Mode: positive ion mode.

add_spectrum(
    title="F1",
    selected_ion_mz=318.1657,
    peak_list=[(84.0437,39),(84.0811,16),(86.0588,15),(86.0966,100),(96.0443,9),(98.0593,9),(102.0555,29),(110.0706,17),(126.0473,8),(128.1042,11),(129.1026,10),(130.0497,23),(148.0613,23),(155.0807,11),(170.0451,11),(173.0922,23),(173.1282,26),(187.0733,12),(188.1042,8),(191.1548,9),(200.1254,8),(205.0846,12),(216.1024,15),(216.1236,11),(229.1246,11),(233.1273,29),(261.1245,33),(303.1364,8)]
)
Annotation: C13H24N3O6+; most likely C13H23N3O6 as [M+H]+. No structure assigned. tR 1.0 min.
Assigned peaks: 84.0437: C4H6NO+; 84.0811: C5H10N+; 86.0966: C5H12N+; 96.0443: C5H6NO+; 98.0593: C5H8NO+; 102.0555: C4H8NO2+; 110.0706: C5H8N3+; 129.1026: C6H13N2O+; 130.0497: C5H8NO3+; 155.0807: C7H11N2O2+; 170.0451: C7H8NO4+; 173.0922: C7H13N2O3+; 173.1282: C8H17N2O2+; 187.0733: C10H9N3O+•; 191.1548: C12H19N2+; 205.0846: C10H11N3O2+•; 216.1236: C10H18NO4+
Candidates for C13H23N3O6 [M+H]+, with the chance of each: 0.20 Leu-Gly-Glu, CC(C)CC(N)C(=O)NCC(=O)NC(CCC(=O)O)C(=O)O; 0.17 Leu-Glu-Gly, CC(C)CC(N)C(=O)NC(CCC(=O)O)C(=O)NCC(=O)O; 0.06 Ile-Gly-Glu, CCC(C)C(N)C(=O)NCC(=O)NC(CCC(=O)O)C(=O)O; 0.05 Glu-Leu-Gly, CC(C)CC(NC(=O)C(N)CCC(=O)O)C(=O)NCC(=O)O; 0.04 gamma-Glu-Leu-Gly, CC(C)CC(NC(=O)CCC(N)C(=O)O)C(=O)NCC(=O)O; 0.48 not listed

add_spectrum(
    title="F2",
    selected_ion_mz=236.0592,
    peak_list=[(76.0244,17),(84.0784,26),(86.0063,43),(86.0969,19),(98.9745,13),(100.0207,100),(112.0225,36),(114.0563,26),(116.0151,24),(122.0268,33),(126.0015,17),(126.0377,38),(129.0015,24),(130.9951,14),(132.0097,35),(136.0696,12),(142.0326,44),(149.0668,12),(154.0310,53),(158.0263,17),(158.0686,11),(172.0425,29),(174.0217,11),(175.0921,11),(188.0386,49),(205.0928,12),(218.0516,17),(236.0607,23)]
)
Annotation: Best ion formula, uncertain: C8H14NO5S+. tR 1.1 min.
Assigned peaks: 86.0063: C3H4NS+; 86.0969: C5H12N+; 98.9745: H3O4S+; 100.0207: C4H6NS+; 122.0268: C3H8NO2S+; 126.0015: C5H4NOS+; 126.0377: C6H8NS+; 142.0326: C6H8NOS+; 154.0310: C7H8NOS+; 158.0263: C6H8NO2S+; 172.0425: C7H10NO2S+; 174.0217: C6H8NO3S+; 236.0607: precursor

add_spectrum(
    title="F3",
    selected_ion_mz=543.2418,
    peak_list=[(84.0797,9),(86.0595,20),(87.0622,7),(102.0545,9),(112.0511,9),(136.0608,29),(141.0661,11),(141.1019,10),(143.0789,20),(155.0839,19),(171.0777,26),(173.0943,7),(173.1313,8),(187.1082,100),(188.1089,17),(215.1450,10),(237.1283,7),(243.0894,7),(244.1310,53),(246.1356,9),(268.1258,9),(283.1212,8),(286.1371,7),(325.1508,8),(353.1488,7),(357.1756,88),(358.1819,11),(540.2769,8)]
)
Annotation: C22H35N6O10+; most likely C22H34N6O10 as [M+H]+. No structure assigned. tR 1.0 min.
Assigned peaks: 84.0797: C5H10N+; 86.0595: C4H8NO+; 102.0545: C4H8NO2+; 112.0511: C4H6N3O+; 141.0661: C6H9N2O2+; 141.1019: C7H13N2O+; 173.1313: C13H17+; 187.1082: C8H15N2O3+; 283.1212: C20H15N2+; 325.1508: C14H21N4O5+; 353.1488: C20H21N2O4+

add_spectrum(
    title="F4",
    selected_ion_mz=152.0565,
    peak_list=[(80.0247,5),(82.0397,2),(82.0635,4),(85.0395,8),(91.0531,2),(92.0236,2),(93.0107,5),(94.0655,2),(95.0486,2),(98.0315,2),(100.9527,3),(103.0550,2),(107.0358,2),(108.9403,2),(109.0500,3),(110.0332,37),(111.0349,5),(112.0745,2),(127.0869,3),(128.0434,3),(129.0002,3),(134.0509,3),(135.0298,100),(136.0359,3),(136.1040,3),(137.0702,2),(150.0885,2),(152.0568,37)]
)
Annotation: Ion formula C5H6N5O+; adduct and structure open. Likely class: Imidazopyrimidines. A better scan would help confirm this. tR 0.9 min.
Assigned peaks: 80.0247: C3H2N3+; 85.0395: C3H5N2O+; 135.0298: C5H3N4O+; 152.0568: precursor

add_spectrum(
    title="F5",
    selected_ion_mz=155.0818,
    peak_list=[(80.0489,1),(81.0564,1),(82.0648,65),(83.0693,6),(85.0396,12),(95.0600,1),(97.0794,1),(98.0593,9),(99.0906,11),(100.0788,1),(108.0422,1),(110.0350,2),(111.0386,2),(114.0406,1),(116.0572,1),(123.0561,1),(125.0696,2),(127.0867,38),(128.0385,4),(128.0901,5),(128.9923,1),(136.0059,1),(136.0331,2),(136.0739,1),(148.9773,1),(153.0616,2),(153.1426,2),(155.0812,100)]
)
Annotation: Ion formula C7H11N2O2+; adduct and structure open. A better scan would help confirm this. tR 0.9 min.
Assigned peaks: 82.0648: C5H8N+; 85.0396: C3H5N2O+; 98.0593: C5H8NO+; 99.0906: C5H11N2+; 127.0867: C6H11N2O+; 155.0812: precursor
Candidates for C7H10N2O2 [M+H]+, with the chance of each: 0.21 Cyclo-prolylglycine, O=C1NCC(=O)N2CCCC12; 0.07 3-propan-2-ylidenepiperazine-2,5-dione, CC(C)=C1NC(=O)CNC1=O; 0.04 3-prop-2-enylpiperazine-2,5-dione, C=CCC1NC(=O)CNC1=O; 0.68 not listed

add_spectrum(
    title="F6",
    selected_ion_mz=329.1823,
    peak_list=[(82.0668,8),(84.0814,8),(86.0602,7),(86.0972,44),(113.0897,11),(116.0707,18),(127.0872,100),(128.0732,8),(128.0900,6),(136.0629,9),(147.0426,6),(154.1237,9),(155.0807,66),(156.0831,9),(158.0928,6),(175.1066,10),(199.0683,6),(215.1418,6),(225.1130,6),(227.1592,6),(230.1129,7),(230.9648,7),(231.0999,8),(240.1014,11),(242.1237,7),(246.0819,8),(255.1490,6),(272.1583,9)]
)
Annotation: Best ion formula, uncertain: C14H25N4O5+. tR 1.0 min.
Assigned peaks: 84.0814: C5H10N+; 86.0602: C4H8NO+; 86.0972: C5H12N+; 116.0707: C5H10NO2+; 127.0872: C6H11N2O+; 155.0807: C7H11N2O2+; 158.0928: C6H12N3O2+; 175.1066: C7H15N2O3+; 230.1129: C9H16N3O4+

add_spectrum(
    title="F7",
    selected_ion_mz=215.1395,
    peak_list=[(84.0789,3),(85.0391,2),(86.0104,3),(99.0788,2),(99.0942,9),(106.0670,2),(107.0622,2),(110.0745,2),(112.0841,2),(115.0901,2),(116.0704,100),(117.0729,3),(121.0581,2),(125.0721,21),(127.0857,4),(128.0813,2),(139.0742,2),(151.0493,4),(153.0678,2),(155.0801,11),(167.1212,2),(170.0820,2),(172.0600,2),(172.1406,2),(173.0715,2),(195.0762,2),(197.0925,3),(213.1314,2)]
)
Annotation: C10H19N2O3+; most likely C10H18N2O3 as [M+H]+. No structure assigned. Likely class: Carboxylic acids and derivatives. tR 0.9 min.
Assigned peaks: 116.0704: C5H10NO2+; 127.0857: C6H11N2O+

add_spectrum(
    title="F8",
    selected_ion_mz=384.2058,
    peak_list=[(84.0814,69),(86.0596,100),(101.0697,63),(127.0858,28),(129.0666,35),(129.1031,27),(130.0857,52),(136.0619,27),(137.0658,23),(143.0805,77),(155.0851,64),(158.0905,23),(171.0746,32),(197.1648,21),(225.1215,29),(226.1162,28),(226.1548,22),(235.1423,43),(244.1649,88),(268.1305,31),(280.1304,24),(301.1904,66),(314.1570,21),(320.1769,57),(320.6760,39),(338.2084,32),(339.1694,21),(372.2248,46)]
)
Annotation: By mass alone: 155.0851 C12H11+, 86.0596 C4H8NO+, 84.0814 C5H10N+. Possible markers: 84.0814 (lysine or pipecolate immonium). tR 1.0 min.

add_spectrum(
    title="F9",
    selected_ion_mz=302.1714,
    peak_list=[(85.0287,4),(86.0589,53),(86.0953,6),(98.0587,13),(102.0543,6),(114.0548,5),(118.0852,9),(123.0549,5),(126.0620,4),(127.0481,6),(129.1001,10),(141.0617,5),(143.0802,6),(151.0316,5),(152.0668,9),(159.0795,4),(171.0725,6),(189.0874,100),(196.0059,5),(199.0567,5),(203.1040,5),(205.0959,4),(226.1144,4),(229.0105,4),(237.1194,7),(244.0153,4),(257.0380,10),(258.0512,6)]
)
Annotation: C13H24N3O5+; most likely C13H23N3O5 as [M+H]+. No structure assigned. Likely class: Carboxylic acids and derivatives. A better scan would help confirm this. tR 1.0 min.
Assigned peaks: 85.0287: C4H5O2+; 102.0543: C4H8NO2+; 114.0548: C5H8NO2+; 118.0852: C5H12NO2+; 123.0549: C6H7N2O+; 152.0668: C3H10N3O4+; 159.0795: C11H11O+; 189.0874: C7H13N2O4+; 205.0959: C11H13N2O2+

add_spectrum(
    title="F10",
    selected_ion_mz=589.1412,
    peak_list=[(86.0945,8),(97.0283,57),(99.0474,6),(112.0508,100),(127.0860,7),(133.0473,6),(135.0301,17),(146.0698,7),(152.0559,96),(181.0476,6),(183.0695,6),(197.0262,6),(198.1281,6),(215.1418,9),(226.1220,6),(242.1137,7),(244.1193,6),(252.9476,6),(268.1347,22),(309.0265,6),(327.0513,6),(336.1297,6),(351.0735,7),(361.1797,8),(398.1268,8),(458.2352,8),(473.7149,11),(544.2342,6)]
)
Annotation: Tentatively Nc1ccn(C2OC(COP(=O)(O)OC3C(O)C(CO)OC3n3cnc4c(=O)[nH]c(N)nc43)C(O)C2O)c(=O)n1 or a related isomer (C19H25N8O12P, [M+H]+). tR 1.0 min.
Assigned peaks: 97.0283: C5H5O2+; 112.0508: C4H6N3O+; 127.0860: C6H11N2O+; 135.0301: C5H3N4O+; 198.1281: C14H16N+; 244.1193: C12H14N5O+
Candidates for C19H25N8O12P [M+H]+, with the chance of each: 0.22 Nc1ccn(C2OC(COP(=O)(O)OC3C(CO)OC(n4cnc5c(=O)[nH]c(N)nc54)C3O)C(O)C2O)c(=O)n1; 0.12 Nc1ccn(C2OC(CO)C(OP(=O)(O)OCC3OC(n4cnc5c(=O)[nH]c(N)nc54)C(O)C3O)C2O)c(=O)n1; 0.07 N=c1ccn(C2OC(CO)C(O)C2OP(=O)(O)OCC2OC(n3cnc4c(O)nc(=N)[nH]c43)C(O)C2O)c(O)n1; 0.05 Nc1ccn(C2OC(CO)C(OP(=O)(O)C(O)C3OC(n4cnc5c(=O)[nH]c(N)nc54)C(O)C3O)C2O)c(=O)n1; 0.04 Nc1ccn(C2OC(COP(=O)(O)OC3C(O)C(CO)OC3n3cnc4c(=O)[nH]c(N)nc43)C(O)C2O)c(=O)n1; 0.50 not listed

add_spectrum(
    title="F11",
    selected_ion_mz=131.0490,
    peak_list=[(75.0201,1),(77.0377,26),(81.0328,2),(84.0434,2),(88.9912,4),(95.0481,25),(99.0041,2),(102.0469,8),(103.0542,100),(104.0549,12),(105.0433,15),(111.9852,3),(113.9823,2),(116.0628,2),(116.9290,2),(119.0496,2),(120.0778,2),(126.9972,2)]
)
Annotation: Ion formula C9H7O+; adduct and structure open. A better scan would help confirm this. tR 1.1 min.
Assigned peaks: 77.0377: C6H5+; 103.0542: C8H7+

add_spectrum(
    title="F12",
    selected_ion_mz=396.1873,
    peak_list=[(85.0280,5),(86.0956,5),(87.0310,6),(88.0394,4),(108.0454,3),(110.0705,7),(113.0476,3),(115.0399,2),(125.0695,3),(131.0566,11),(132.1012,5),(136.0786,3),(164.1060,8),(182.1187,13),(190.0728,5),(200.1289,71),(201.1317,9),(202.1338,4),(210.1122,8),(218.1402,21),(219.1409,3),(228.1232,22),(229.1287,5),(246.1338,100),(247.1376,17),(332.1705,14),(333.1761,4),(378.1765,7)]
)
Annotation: C16H30NO10+; most likely C16H29NO10 as [M+H]+. No structure assigned. tR 0.9 min.
Assigned peaks: 85.0280: C4H5O2+; 86.0956: C5H12N+; 88.0394: C3H6NO2+; 132.1012: C6H14NO2+; 164.1060: C10H14NO+; 210.1122: C11H16NO3+; 228.1232: C11H18NO4+; 246.1338: C11H20NO5+; 332.1705: C15H26NO7+; 378.1765: C16H28NO9+

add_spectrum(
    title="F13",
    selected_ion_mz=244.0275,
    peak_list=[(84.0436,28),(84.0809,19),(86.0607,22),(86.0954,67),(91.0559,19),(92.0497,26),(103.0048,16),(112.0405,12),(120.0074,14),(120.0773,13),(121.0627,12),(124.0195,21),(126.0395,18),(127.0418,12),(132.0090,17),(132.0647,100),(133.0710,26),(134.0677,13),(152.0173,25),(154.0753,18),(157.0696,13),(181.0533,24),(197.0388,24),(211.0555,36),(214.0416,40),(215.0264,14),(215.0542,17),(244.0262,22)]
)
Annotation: By mass alone: 92.0497 C6H6N+, 86.0607 C4H8NO+, 84.0436 C4H6NO+. Possible markers: 84.0436 (glutamate or glutamine fragment). tR 1.0 min.

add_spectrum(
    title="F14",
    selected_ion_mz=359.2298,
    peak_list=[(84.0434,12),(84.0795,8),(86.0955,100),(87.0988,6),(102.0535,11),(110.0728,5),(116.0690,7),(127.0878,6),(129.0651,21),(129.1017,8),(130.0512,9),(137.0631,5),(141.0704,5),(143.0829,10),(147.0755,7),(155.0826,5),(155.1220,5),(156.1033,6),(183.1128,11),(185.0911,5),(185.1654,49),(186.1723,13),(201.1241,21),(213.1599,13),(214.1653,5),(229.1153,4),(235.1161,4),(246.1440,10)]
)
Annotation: Best ion formula, uncertain: C16H31N4O5+. tR 1.0 min.
Assigned peaks: 84.0434: C4H6NO+; 86.0955: C5H12N+; 129.0651: C5H9N2O2+; 129.1017: C6H13N2O+; 141.0704: C11H9+; 147.0755: C5H11N2O3+; 183.1128: C9H15N2O2+; 185.0911: C8H13N2O3+; 185.1654: C10H21N2O+; 201.1241: C9H17N2O3+; 213.1599: C11H21N2O2+; 246.1440: C10H20N3O4+
Candidates for C16H30N4O5 [M+H]+, with the chance of each: 0.09 Leu-Val-Gln, CC(C)CC(N)C(=O)NC(C(=O)NC(CCC(N)=O)C(=O)O)C(C)C; 0.05 CCCC(NC(=O)C(N)CC(C)C)C(=O)NC(CCC(N)=O)C(=O)O (in silico); 0.05 Ile-Val-Gln, CCC(C)C(N)C(=O)NC(C(=O)NC(CCC(N)=O)C(=O)O)C(C)C; 0.05 Val-Ile-Gln, CCC(C)C(NC(=O)C(N)C(C)C)C(=O)NC(CCC(N)=O)C(=O)O; 0.76 not listed

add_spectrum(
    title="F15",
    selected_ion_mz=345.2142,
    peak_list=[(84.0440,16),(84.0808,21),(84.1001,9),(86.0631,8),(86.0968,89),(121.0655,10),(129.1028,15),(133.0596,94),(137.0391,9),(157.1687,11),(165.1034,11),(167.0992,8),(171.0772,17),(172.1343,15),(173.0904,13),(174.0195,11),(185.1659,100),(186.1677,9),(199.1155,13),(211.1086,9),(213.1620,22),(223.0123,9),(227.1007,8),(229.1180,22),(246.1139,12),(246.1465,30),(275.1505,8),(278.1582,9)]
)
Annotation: By mass alone: 129.1028 C6H13N2O+, 86.0968 C5H12N+, 84.0808 C5H10N+, 84.0440 C4H6NO+. Possible markers: 86.0968 (leucine or isoleucine immonium), 84.0808 (lysine or pipecolate immonium), 84.0440 (glutamate or glutamine fragment). tR 1.1 min.

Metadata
Species: Bacteroides finegoldii
Acquired on: maXis
Method: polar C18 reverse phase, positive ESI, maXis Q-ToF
Strain: Bacteroides finegoldii CL09T03C10
Extract: methanol
Material: bacterial culture
Time: 72 h anaerobic incubation
Medium: fecal culture medium with bile salts
Study: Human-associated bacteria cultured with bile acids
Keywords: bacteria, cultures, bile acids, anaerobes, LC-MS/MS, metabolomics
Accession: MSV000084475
